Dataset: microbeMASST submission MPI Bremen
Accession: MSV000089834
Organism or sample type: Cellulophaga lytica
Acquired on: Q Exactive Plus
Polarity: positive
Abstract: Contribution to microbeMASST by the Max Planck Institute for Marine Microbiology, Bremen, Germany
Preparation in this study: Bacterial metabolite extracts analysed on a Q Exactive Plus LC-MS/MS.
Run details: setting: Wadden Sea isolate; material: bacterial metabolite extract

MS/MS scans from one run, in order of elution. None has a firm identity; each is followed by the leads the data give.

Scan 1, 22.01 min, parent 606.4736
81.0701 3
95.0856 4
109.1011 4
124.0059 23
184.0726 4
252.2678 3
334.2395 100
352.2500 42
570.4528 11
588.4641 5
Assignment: Likely formula C33H67NO6S ([M+H]+, ion C33H68NO6S+). Likely class: Fatty Acyls.
Possible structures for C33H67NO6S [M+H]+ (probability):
- CC(C)CCCCCCCCCCCC(O)C(=O)NC(CS(=O)(=O)O)C(O)CCCCCCCCCCCC(C)C (in silico) (0.07)
- CCCCCCCCCCCCCCC(O)C(=O)NC(CS(=O)(=O)O)C(O)CCCCCCCCCCCCCC (0.04)
- not listed (0.89)

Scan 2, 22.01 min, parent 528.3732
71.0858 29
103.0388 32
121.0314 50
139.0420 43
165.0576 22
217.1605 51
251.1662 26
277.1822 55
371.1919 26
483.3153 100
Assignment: Best ion formula, uncertain: C26H58NO5S2+.
Possible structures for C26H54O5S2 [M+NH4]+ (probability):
- CCCCCCCCCCS(=O)CCOCCOCCS(=O)(=O)CCCCCCCCCC (in silico) (0.19)
- not listed (0.81)

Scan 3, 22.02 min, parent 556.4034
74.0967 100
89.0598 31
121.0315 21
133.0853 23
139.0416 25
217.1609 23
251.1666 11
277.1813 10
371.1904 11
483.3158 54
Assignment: Best ion formula, uncertain: C27H58NO10+. The call may need more than this one scan.
